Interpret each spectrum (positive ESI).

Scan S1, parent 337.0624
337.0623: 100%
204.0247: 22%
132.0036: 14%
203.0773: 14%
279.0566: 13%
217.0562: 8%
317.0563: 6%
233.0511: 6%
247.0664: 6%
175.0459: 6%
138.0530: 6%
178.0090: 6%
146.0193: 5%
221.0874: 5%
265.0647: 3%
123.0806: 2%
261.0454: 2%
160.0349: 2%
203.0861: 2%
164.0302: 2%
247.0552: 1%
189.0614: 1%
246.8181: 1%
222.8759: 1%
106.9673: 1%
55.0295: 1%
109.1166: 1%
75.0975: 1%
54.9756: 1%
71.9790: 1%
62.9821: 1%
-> Neutral losses: HF to 317.0563. Small ions: 123.0806 C8H11O+, 55.0295 C2H3N2+. Eluted at 3.7 min.

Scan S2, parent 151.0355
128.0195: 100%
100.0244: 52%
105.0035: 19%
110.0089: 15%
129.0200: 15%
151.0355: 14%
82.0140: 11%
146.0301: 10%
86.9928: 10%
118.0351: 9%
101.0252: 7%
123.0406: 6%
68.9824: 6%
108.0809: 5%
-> Probably not a sample metabolite as such: magnesium adduct ion, MgC5H7N2O2+. (p = 0.79). Eluted at 3.7 min.

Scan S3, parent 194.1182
194.1181: 100% = C11H16NO2+ precursor
135.0444: 51% = C8H7O2+ (loss of C3H9N)
58.0656: 15% = C3H8N+ (loss of C8H8O2)
89.0598: 11%
135.1172: 7% = C10H15+ (loss of CHNO2)
93.0699: 5% = C7H9+ (loss of C4H7NO2)
172.9778: 5%
170.9732: 5%
130.0172: 5%
136.0478: 5%
149.9617: 4%
126.9723: 4%
137.0964: 3% = C9H13O+ (loss of C2H3NO)
149.0599: 3% = C9H9O2+ (loss of C2H7N)
107.0492: 3% = C7H7O+ (loss of C4H9NO)
131.9511: 3%
83.9299: 3%
153.0913: 3% = C9H13O2+ (loss of C2H3N)
141.9708: 3%
149.0962: 3% = C10H13O+ (loss of CH3NO)
107.0857: 2% = C8H11+ (loss of C3H5NO2)
91.8914: 2%
-> Ion formula probably C11H16NO2+. (p = 0.66). Eluted at 3.7 min.
Structure candidates for C11H16NO2 [M]+, most likely first: (3-carboxyphenyl)methyl-trimethylazanium, C[N+](C)(C)Cc1cccc(C(=O)O)c1: 46%; (4-carboxyphenyl)methyl-trimethylazanium, C[N+](C)(C)Cc1ccc(C(=O)O)cc1: 5%; not listed: 49%

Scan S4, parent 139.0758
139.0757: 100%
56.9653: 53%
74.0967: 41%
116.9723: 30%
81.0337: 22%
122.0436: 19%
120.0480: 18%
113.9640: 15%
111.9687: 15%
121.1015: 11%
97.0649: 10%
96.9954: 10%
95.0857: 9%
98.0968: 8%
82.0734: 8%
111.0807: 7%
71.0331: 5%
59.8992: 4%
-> Ion formula probably C8H11O2+. This spectrum alone may not be enough to confirm it. Much of the strong signal is not assigned to this ion. Eluted at 3.7 min.

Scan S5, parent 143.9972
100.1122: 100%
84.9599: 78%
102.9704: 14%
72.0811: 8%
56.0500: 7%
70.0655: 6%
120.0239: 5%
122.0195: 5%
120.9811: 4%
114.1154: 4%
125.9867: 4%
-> No confident match or formula. Eluted at 3.7 min.

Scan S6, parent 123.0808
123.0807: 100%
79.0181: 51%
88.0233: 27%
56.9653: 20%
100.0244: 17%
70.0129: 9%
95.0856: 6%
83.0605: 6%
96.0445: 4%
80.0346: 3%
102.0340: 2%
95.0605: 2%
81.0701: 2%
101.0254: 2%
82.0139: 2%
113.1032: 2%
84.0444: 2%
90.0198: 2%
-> C8H11O+; most likely C8H10O as [M+H]+. No structure assigned. Eluted at 3.8 min.

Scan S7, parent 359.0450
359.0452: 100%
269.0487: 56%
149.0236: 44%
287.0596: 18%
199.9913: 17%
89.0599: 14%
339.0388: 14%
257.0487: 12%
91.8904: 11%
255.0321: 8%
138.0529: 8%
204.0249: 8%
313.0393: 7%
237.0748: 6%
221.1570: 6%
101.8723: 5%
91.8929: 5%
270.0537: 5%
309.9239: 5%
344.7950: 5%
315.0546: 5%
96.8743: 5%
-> Neutral losses: HF to 339.0388, CH2O2 to 313.0393. Small ions: 89.0599 C4H9O2+. Candidate ion formulas, none certain: C15H11N4O5S+, score 0.32. Eluted at 3.8 min.

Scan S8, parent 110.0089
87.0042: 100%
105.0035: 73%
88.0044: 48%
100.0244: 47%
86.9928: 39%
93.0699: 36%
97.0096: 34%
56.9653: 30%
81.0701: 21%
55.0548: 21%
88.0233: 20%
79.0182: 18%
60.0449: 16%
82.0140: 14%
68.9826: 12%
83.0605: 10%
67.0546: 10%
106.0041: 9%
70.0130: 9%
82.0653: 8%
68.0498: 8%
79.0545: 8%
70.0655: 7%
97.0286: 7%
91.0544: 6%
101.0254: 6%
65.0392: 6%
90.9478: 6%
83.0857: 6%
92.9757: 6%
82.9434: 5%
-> Probably not a sample metabolite as such: magnesium adduct ion, MgC3H4NO2+. (p = 0.88). Eluted at 3.8 min.

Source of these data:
Species: Rattus norvegicus
Mass spectrometer: Q Exactive
Sex: male
Data set: Nicotine Feeding Response Metabolomics
MassIVE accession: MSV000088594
